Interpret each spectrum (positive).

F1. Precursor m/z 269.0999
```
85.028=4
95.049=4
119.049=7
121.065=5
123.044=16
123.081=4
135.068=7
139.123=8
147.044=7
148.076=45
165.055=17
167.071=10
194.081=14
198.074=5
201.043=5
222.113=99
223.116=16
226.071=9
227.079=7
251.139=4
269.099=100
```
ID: Best ion formula, uncertain: C11H18NaO6+. A better scan would help confirm this. Much of the strong signal is not assigned to this ion. RT 0.6 min.

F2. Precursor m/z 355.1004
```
140.068=6
185.042=5 = C6H10NaO5+ (C8H10O4 lost)
192.039=24 = C8H9NaO4+•
193.047=11 = C8H10NaO4+ (C6H10O5 lost)
211.094=1 = C9H16NaO4+ (C5H4O5 lost)
215.023=1
324.081=3 = C13H17NaO8+•
325.089=1 = C13H18NaO8+ (CH2O lost)
355.101=100 = C14H20NaO9+ (precursor)
```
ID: Ion C14H20NaO9+, likely [M+Na]+ of C14H20O9; structure open. RT 0.6 min.
Structure candidates for C14H20O9 [M+Na]+, most likely first: 0.08 Leonuriside A, COc1cc(O)cc(OC)c1OC1OC(CO)C(O)C(O)C1O; 0.05 Koaburaside, COc1cc(OC2OC(CO)C(O)C(O)C2O)cc(OC)c1O; 0.87 something else

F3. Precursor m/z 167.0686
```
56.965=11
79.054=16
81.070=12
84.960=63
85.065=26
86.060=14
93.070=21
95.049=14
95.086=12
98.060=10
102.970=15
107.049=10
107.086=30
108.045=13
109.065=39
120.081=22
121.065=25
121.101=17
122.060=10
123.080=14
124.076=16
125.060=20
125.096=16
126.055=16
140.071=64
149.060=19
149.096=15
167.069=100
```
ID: By mass alone: 122.060 C7H8NO+, 109.065 C7H9O+, 108.045 C6H6NO+, 107.086 C8H11+, 95.086 C7H11+, 93.070 C7H9+, 86.060 C4H8NO+, 85.065 C5H9O+, 81.070 C6H9+, 79.054 C6H7+. RT 0.6 min.

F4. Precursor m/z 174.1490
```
60.056=11
70.065=16 = C4H8N+ (C5H12O2 lost)
71.049=15 = C4H7O+ (C5H13NO lost)
74.060=27 = C3H8NO+ (C6H12O lost)
81.070=9 = C6H9+ (C3H11NO2 lost)
83.049=8 = C5H7O+ (C4H13NO lost)
85.029=24 = C4H5O2+ (C5H15N lost)
85.065=12 = C5H9O+ (C4H11NO lost)
93.070=8 = C7H9+ (C2H11NO2 lost)
95.085=10 = C7H11+ (C2H9NO2 lost)
97.028=9
97.065=29 = C6H9O+ (C3H11NO lost)
99.044=22
99.081=23 = C6H11O+ (C3H9NO lost)
99.092=15
100.076=58 = C5H10NO+ (C4H10O lost)
109.065=11
111.081=11 = C7H11O+ (C2H9NO lost)
113.023=16
115.075=100 = C6H11O2+ (C3H9N lost)
116.071=11 = C5H10NO2+ (C4H10 lost)
117.102=14
127.076=18
155.071=8
155.107=19
156.139=14 = C9H18NO+ (H2O lost)
157.050=9
174.149=67 = C9H20NO2+ (precursor)
```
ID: [M+H]+ of C9H19NO2; best candidate, uncertain: CC1(C)CC(O)CC(C)(C)N1O. RT 0.6 min.
Structure candidates for C9H19NO2 [M+H]+, most likely first: 0.53 CC1(C)CC(O)CC(C)(C)N1O; 0.03 3,3,7,7-tetramethyloxazepan-5-ol, CC1(C)CC(O)CC(C)(C)ON1; 0.44 something else

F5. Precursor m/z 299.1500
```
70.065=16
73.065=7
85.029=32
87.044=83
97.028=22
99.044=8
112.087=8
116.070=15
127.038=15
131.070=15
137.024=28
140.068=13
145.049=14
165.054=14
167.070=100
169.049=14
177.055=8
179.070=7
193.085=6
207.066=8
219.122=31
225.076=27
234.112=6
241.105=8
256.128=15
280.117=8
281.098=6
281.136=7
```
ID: By mass alone: 116.070 C5H10NO2+, 112.087 C5H10N3+, 87.044 C4H7O2+, 85.029 C4H5O2+, 73.065 C4H9O+, 70.065 C4H8N+. Often a marker: 70.065 (proline immonium); isomers are possible. RT 0.6 min.

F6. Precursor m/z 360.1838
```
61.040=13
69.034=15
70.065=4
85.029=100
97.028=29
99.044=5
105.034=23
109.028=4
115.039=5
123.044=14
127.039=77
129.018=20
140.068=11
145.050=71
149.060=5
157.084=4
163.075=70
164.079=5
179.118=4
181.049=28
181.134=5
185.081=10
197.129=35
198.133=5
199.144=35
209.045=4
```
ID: By mass alone: 127.039 C6H7O3+, 85.029 C4H5O2+, 69.034 C4H5O+. RT 0.6 min.

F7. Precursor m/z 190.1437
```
56.965=26
57.034=23 = C3H5O+ (C6H15NO2 lost)
69.034=39 = C4H5O+ (C5H15NO2 lost)
81.070=49 = C6H9+ (C3H11NO3 lost)
85.029=31 = C4H5O2+ (C5H15NO lost)
85.065=28 = C5H9O+ (C4H11NO2 lost)
87.044=23 = C4H7O2+ (C5H13NO lost)
93.070=42 = C7H9+ (C2H11NO3 lost)
95.049=76 = C6H7O+ (C3H13NO2 lost)
97.029=26 = C5H5O2+ (C4H15NO lost)
97.065=35 = C6H9O+ (C3H11NO2 lost)
109.065=44 = C7H9O+ (C2H11NO2 lost)
111.080=37 = C7H11O+ (C2H9NO2 lost)
113.060=28 = C6H9O2+ (C3H11NO lost)
116.966=29
121.065=50
125.060=45
127.076=36 = C7H11O2+ (C2H9NO lost)
131.085=23
135.080=27
137.060=41
139.982=51
145.101=30
149.096=23
153.091=24
155.071=42
167.977=100
170.041=42
```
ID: Best ion formula, uncertain: C9H20NO3+. RT 0.6 min.

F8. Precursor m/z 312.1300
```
83.049=5 = C5H7O+
180.088=100 = C7H10N5O+ (C5H8O4 lost)
181.092=8
```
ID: Tentatively N2,N2-Dimethylguanosine, CN(C)c1nc2c(ncn2C2OC(CO)C(O)C2O)c(=O)[nH]1 or a related isomer (C12H17N5O5, [M+H]+). Class: Purine nucleosides. RT 0.6 min.
Structure candidates for C12H17N5O5 [M+H]+, most likely first: 0.27 N2,N2-Dimethylguanosine, CN(C)c1nc2c(ncn2C2OC(CO)C(O)C2O)c(=O)[nH]1; 0.04 CCNc1nc2c(=O)[nH]cnc2n1C1OC(CO)C(O)C1O; 0.69 something else

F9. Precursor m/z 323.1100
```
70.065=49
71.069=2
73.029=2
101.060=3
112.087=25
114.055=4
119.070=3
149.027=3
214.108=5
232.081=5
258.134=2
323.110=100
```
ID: By mass alone: 119.070 C5H11O3+, 114.055 C5H8NO2+, 70.065 C4H8N+. Often a marker: 70.065 (proline immonium); isomers are possible. RT 0.6 min.

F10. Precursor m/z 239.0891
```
59.050=10 = C3H7O+ (C7H9NaO4 lost)
71.049=2 = C4H7O+ (C6H9NaO4 lost)
81.070=2 = C6H9+ (C4H7NaO5 lost)
87.044=2 = C4H7O2+ (C6H9NaO3 lost)
89.060=4 = C4H9O2+ (C6H7NaO3 lost)
95.049=2 = C6H7O+ (C4H9NaO4 lost)
99.044=2 = C5H7O2+ (C5H9NaO3 lost)
105.033=21 = C7H5O+ (C3H11NaO4 lost)
106.037=2
111.081=2 = C7H11O+ (C3H5NaO4 lost)
116.966=2
150.055=7
152.071=4
156.998=3
163.076=21 = C10H11O2+ (H5NaO3 lost)
164.079=2
179.070=2 = C10H11O3+ (H5NaO2 lost)
181.048=4 = C7H10NaO4+ (C3H6O lost)
182.117=3
194.081=2
195.122=2
199.095=2
215.022=2
215.039=3
221.079=7 = C10H14NaO4+ (H2O lost)
222.079=2
222.113=3
239.089=100 = C10H16NaO5+ (precursor)
```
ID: Best ion formula, uncertain: C10H16NaO5+. RT 0.6 min.

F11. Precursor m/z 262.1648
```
81.070=16 = C6H9+ (C6H15NO5 lost)
83.049=12 = C5H7O+ (C7H17NO4 lost)
87.044=11 = C4H7O2+ (C8H17NO3 lost)
93.070=7 = C7H9+ (C5H15NO5 lost)
99.044=22 = C5H7O2+ (C7H17NO3 lost)
105.038=13
107.086=11 = C8H11+ (C4H13NO5 lost)
109.065=12 = C7H9O+ (C5H15NO4 lost)
113.060=10 = C6H9O2+ (C6H15NO3 lost)
123.080=7
139.075=10 = C8H11O2+ (C4H13NO3 lost)
163.075=10 = C10H11O2+ (C2H13NO3 lost)
166.086=100 = C9H12NO2+ (C3H12O3 lost)
167.070=13 = C9H11O3+ (C3H13NO2 lost)
167.107=15 = C10H15O2+ (C2H9NO3 lost)
174.103=14
175.087=12
176.118=25
181.086=19 = C10H13O3+ (C2H11NO2 lost)
185.048=21
197.049=15
199.097=29 = C10H15O4+ (C2H9NO lost)
203.059=15
209.118=16 = C12H17O3+ (2 H2O + NH3 lost)
215.059=79
227.091=7
233.069=33
239.040=26
```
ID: Best ion formula, uncertain: C12H24NO5+. A better scan would help confirm this. RT 0.6 min.

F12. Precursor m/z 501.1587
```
85.029=2 = C4H5O2+
97.029=4 = C5H5O2+
105.859=2
115.038=2 = C5H7O3+
123.044=3 = C7H7O2+
127.039=3 = C6H7O3+
140.068=26
143.856=2
157.050=5 = C7H9O4+
177.054=2 = C10H9O3+
199.094=3 = C8H16NaO4+
206.055=4 = C9H11NaO4+•
207.063=3 = C9H12NaO4+
223.061=8 = C11H11O5+
283.115=3 = C12H20NaO6+
317.084=27 = C11H18NaO9+ (C9H12O4 lost)
501.158=100 = C20H30NaO13+ (precursor)
```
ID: Ion C20H30NaO13+, likely [M+Na]+ of C20H30O13; structure open. Class: Organooxygen compounds. A better scan would help confirm this. RT 0.6 min.

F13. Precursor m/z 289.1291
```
60.056=9
81.070=3 = C6H9+
85.028=3 = C4H5O2+
95.049=4 = C6H7O+ (C8H10N4O2 lost)
97.028=6 = C5H5O2+ (C9H12N4O lost)
99.044=10 = C5H7O2+ (C9H10N4O lost)
104.107=4
111.044=3 = C6H7O2+ (C8H10N4O lost)
123.044=4 = C7H7O2+ (C7H10N4O lost)
123.080=12
127.039=10 = C6H7O3+ (C8H10N4 lost)
130.086=3 = C6H12NO2+ (C8H5N3O lost)
135.044=4 = C8H7O2+ (C6H10N4O lost)
139.039=4 = C7H7O3+ (C7H10N4 lost)
143.070=4 = C7H11O3+ (C7H6N4 lost)
151.076=14 = C9H11O2+ (C5H6N4O lost)
169.086=4 = C9H13O3+ (C5H4N4 lost)
171.113=8
176.118=9 = C10H14N3+ (C4H3NO3 lost)
189.043=3
195.102=7 = C11H15O3+ (C3H2N4 lost)
202.144=4
212.071=11 = C13H10NO2+ (CH7N3O lost)
213.112=4
230.081=64 = C13H12NO3+ (CH5N3 lost)
231.085=10
257.111=7
289.129=100 = C14H17N4O3+ (precursor)
```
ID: Ion C14H17N4O3+, likely [M+H]+ of C14H16N4O3; structure open. A better scan would help confirm this. RT 0.6 min.
Structure candidates for C14H16N4O3 [M+H]+, most likely first: 0.25 Piromidic acid, CCn1cc(C(=O)O)c(=O)c2cnc(N3CCCC3)nc21; 0.75 something else

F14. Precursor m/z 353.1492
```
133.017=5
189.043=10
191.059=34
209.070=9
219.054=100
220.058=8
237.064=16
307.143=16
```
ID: Neutral losses: CH2O2 to 307.143. Tentative formulas, best first: C12H25N4O6S+ (87% of fragment height). RT 0.7 min.

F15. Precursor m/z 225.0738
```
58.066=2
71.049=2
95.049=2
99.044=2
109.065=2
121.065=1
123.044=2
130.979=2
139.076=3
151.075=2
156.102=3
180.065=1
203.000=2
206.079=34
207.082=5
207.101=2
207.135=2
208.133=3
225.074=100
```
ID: Best ion formula, uncertain: C9H14NaO5+. A better scan would help confirm this. RT 0.7 min.

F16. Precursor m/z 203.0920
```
71.049=12 = C4H7O+ (C5H8O4 lost)
79.054=7 = C6H7+ (C3H8O5 lost)
81.070=5 = C6H9+ (C3H6O5 lost)
85.029=14 = C4H5O2+ (C5H10O3 lost)
86.060=80
87.044=14 = C4H7O2+ (C5H8O3 lost)
87.063=4
93.070=6 = C7H9+ (C2H6O5 lost)
97.065=6 = C6H9O+ (C3H6O4 lost)
98.060=18
99.044=100 = C5H7O2+ (C4H8O3 lost)
100.047=7
101.023=7 = C4H5O3+ (C5H10O2 lost)
104.071=24
107.049=7 = C7H7O+ (C2H8O4 lost)
109.065=4 = C7H9O+ (C2H6O4 lost)
111.081=5 = C7H11O+ (C2H4O4 lost)
121.065=26 = C8H9O+ (CH6O4 lost)
125.060=19 = C7H9O2+ (C2H6O3 lost)
138.091=9
139.075=19 = C8H11O2+ (CH2O2 + H2O lost)
143.070=18 = C7H11O3+ (C2H4O2 lost)
149.060=18 = C9H9O2+ (3 H2O lost)
166.086=21
167.070=18 = C9H11O3+ (2 H2O lost)
184.097=34
185.081=21 = C9H13O4+ (H2O lost)
185.100=5
```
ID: Best ion formula, uncertain: C9H15O5+. A better scan would help confirm this. RT 0.7 min.

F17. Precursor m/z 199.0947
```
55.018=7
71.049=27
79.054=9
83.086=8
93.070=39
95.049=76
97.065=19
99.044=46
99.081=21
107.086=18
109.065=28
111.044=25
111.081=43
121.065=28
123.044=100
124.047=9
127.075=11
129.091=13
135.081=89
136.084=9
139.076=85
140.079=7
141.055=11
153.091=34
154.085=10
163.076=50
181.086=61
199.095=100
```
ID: By mass alone: 141.055 C7H9O3+, 135.081 C9H11O+, 129.091 C7H13O2+, 127.075 C7H11O2+, 121.065 C8H9O+, 111.044 C6H7O2+, 109.065 C7H9O+, 107.086 C8H11+, 97.065 C6H9O+, 93.070 C7H9+, 83.086 C6H11+, 79.054 C6H7+, 71.049 C4H7O+. RT 0.7 min.

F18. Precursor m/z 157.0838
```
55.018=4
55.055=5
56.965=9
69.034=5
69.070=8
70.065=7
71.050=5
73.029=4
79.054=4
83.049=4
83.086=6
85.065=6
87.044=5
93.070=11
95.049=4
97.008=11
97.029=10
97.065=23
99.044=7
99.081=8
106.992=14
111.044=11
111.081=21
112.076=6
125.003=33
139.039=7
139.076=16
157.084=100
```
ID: By mass alone: 112.076 C6H10NO+, 111.044 C6H7O2+, 97.029 C5H5O2+, 87.044 C4H7O2+, 85.065 C5H9O+, 83.049 C5H7O+. RT 0.7 min.

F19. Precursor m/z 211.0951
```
95.049=4 = C6H7O+ (C5H8O3 lost)
99.044=5 = C5H7O2+ (C6H8O2 lost)
105.034=57 = C7H5O+ (C4H10O3 lost)
106.037=5
149.060=100 = C9H9O2+ (C2H6O2 lost)
150.063=10
187.028=19
195.065=8 = C10H11O4+ (CH4 lost)
205.039=7
211.094=31 = C11H15O4+ (precursor)
```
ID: Tentatively 2-(2-Hydroxyethoxy)ethyl benzoate, O=C(OCCOCCO)c1ccccc1 or a related isomer (C11H14O4, [M+H]+). Class: Benzene and substituted derivatives. RT 0.7 min.
Structure candidates for C11H14O4 [M+H]+, most likely first: 0.42 2-(2-Hydroxyethoxy)ethyl benzoate, O=C(OCCOCCO)c1ccccc1; 0.58 something else

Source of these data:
Source: Homo sapiens
Instrument: Q Exactive
Study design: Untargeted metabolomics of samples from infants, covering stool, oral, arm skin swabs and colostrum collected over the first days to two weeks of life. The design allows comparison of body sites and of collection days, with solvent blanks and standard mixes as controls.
This injection: method: C18 reverse phase, positive ESI, Q Exactive; extract: ethanol-water (9:1); time: day 2; material: oral cavity swab
